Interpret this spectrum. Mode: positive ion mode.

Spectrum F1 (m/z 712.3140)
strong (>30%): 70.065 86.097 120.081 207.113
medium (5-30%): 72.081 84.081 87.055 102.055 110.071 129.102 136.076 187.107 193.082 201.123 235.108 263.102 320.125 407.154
Tentative formulas, best first: C29H50N3O17+ (score 0.12, explains 100%). By mass alone: 136.076 C8H10NO+, 120.081 C8H10N+, 110.071 C5H8N3+, 102.055 C4H8NO2+, 87.055 C3H7N2O+, 86.097 C5H12N+, 84.081 C5H10N+, 72.081 C4H10N+, 70.065 C4H8N+. Elutes at 2.6 min.

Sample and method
Organism or sample type: Mus musculus
Mass spectrometer: Q Exactive
Run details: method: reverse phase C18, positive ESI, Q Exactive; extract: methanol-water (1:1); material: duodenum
Project: ABX 3D Mouse Plates 1-16
Accession: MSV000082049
